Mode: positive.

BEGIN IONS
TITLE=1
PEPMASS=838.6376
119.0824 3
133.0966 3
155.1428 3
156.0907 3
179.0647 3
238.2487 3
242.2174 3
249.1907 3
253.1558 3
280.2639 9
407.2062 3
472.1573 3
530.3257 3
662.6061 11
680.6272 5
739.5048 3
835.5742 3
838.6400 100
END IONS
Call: Tentatively the lipid HexCer 40:1;O4 (C46H89NO10, [M+Na]+). Retention time: 9.9 min.
Peak formulas, by exact mass: m/z 838.6400 C46H89NNaO10+ (precursor); m/z 662.6061 C40H81NNaO4+; m/z 407.2062 C22H31O7+; m/z 280.2639 C18H34NO+; m/z 155.1428 C10H19O+

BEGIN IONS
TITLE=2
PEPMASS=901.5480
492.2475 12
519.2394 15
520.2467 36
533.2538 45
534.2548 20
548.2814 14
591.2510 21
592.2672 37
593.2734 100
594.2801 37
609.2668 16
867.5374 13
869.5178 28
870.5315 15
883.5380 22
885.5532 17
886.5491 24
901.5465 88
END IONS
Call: Tentative composition C55H73N4O7+. This scan alone may not settle the call. Retention time: 9.7 min.
Peak formulas, by exact mass: m/z 901.5465 C55H73N4O7+ (precursor); m/z 883.5380 C55H71N4O6+ (H2O lost); m/z 870.5315 C54H70N4O6+•; m/z 869.5178 C54H69N4O6+ (CH4O lost); m/z 594.2801 C35H38N4O5+•; m/z 593.2734 C35H37N4O5+; m/z 592.2672 C37H38NO6+; m/z 591.2510 C36H35N2O6+; m/z 520.2467 C34H34NO4+; m/z 492.2475 C28H34N3O5+

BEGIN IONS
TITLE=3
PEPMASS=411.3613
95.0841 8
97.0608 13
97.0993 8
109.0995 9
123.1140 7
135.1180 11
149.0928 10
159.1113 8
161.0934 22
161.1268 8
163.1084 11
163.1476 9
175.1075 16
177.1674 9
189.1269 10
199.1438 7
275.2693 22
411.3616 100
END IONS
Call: Composition C29H47O+; not identified further. This scan alone may not settle the call. Retention time: 9.6 min.

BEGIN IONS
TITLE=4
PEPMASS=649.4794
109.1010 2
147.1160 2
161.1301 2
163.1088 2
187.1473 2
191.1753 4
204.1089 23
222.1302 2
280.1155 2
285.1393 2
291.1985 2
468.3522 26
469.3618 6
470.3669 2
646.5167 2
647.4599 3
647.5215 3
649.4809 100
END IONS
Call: Tentative composition C40H66NaO5+. Another ion of the same compound would help confirm this. Retention time: 9.6 min.

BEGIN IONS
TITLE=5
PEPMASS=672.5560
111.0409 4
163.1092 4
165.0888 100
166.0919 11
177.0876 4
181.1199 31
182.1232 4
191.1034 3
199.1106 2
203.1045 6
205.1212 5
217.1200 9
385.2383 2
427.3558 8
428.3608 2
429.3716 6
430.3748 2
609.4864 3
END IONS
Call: Tentative composition C42H74NO5+. This scan alone may not settle the call. Much of the strong signal is not assigned to this ion. Retention time: 9.6 min.

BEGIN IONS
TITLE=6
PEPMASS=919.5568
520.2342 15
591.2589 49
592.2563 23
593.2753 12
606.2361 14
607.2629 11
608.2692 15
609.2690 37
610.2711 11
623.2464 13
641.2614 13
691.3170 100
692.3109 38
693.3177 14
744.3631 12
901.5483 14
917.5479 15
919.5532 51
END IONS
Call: Tentative composition C55H75N4O8+. This scan alone may not settle the call. Retention time: 9.8 min.
Peak formulas, by exact mass: m/z 901.5483 C55H73N4O7+ (H2O lost); m/z 744.3631 C47H52O8+•; m/z 693.3177 C41H45N2O8+; m/z 692.3109 C41H44N2O8+•; m/z 691.3170 C42H45NO8+•; m/z 641.2614 C35H37N4O8+; m/z 623.2464 C35H35N4O7+; m/z 609.2690 C35H37N4O6+; m/z 606.2361 C36H34N2O7+•; m/z 593.2753 C35H37N4O5+; m/z 592.2563 C36H36N2O6+•; m/z 591.2589 C35H35N4O5+; m/z 520.2342 C30H34NO7+

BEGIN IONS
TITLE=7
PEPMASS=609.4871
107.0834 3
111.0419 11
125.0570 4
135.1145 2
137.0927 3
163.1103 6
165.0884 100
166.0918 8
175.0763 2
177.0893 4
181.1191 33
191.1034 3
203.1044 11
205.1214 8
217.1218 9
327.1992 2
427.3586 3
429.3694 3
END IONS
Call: Tentative composition C40H65O4+. This scan alone may not settle the call. Much of the strong signal is not assigned to this ion. Retention time: 9.6 min.

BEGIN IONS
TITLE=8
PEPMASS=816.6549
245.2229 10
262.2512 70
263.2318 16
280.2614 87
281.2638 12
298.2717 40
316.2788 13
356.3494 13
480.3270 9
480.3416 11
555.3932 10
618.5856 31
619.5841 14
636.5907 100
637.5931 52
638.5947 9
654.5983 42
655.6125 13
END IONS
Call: Composition C46H90NO10+; not identified further. This scan alone may not settle the call. Retention time: 9.9 min.

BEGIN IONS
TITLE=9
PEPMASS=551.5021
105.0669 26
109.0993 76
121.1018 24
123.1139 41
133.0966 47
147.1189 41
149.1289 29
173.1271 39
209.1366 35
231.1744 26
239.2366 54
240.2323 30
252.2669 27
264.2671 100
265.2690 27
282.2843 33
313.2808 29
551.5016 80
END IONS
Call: Tentative composition C35H67O4+. Retention time: 9.5 min.

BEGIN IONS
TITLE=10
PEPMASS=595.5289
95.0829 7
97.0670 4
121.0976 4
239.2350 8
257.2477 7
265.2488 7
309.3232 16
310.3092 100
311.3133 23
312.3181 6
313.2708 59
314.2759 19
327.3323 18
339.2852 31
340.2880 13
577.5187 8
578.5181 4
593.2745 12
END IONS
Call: Composition C37H71O5+; not identified further. This scan alone may not settle the call. Much of the strong signal is not assigned to this ion. Retention time: 9.6 min.

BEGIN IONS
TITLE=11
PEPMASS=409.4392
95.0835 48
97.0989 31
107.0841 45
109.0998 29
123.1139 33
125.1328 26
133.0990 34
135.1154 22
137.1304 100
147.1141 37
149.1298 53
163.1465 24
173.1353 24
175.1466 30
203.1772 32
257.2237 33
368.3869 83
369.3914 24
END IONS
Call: By mass alone: 125.1328 C9H17+. No formula scored well. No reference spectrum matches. Retention time: 9.5 min.

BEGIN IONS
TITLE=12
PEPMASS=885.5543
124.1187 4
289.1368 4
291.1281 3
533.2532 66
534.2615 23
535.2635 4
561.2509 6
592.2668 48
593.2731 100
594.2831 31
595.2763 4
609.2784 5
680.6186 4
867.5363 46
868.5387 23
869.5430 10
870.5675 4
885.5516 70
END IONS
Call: Tentative composition C55H73N4O6+. This scan alone may not settle the call. Retention time: 9.9 min.
Peak formulas, by exact mass: m/z 885.5516 C55H73N4O6+ (precursor); m/z 594.2831 C37H40NO6+; m/z 593.2731 C35H37N4O5+; m/z 592.2668 C37H38NO6+; m/z 561.2509 C34H33N4O4+; m/z 533.2532 C33H33N4O3+

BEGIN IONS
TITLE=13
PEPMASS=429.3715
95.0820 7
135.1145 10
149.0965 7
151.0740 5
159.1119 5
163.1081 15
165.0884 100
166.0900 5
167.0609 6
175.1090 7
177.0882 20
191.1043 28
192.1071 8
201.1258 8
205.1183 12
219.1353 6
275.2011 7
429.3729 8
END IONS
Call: Composition C29H49O2+; not identified further. This scan alone may not settle the call. Much of the strong signal is not assigned to this ion. Retention time: 9.7 min.

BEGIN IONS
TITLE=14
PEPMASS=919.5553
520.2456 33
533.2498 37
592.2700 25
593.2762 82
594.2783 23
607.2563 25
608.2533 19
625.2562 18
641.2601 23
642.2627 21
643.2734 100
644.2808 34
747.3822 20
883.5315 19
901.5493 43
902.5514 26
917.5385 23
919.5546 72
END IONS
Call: Ion C55H75N4O8+, likely [M+H]+ of C55H74N4O8; structure open. This scan alone may not settle the call. Retention time: 9.5 min.
Peak formulas, by exact mass: m/z 919.5546 C55H75N4O8+ (precursor); m/z 902.5514 C55H74N4O7+•; m/z 901.5493 C55H73N4O7+ (H2O lost); m/z 883.5315 C55H71N4O6+ (2 H2O lost); m/z 644.2808 C35H40N4O8+•; m/z 643.2734 C35H39N4O8+; m/z 641.2601 C35H37N4O8+; m/z 625.2562 C36H37N2O8+; m/z 608.2533 C36H36N2O7+•; m/z 607.2563 C35H35N4O6+; m/z 593.2762 C35H37N4O5+; m/z 592.2700 C37H38NO6+; m/z 533.2498 C30H35N3O6+•

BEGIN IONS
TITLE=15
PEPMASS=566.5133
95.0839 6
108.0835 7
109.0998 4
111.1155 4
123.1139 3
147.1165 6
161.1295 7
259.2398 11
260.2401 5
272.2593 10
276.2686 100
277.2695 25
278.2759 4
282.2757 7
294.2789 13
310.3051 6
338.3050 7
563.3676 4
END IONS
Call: Tentative composition C35H68NO4+. This scan alone may not settle the call. Retention time: 9.4 min.
Peak formulas, by exact mass: m/z 338.3050 C21H40NO2+; m/z 294.2789 C19H36NO+; m/z 276.2686 C19H34N+; m/z 272.2593 C16H34NO2+; m/z 147.1165 C11H15+

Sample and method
Organism or sample type: Atta texana
Mass spectrometer: maXis
Method: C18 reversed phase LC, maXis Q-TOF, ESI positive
Extract: dichloromethane-methanol (2:1)
Material: fungus garden
Setting: fungus garden layer A
Project: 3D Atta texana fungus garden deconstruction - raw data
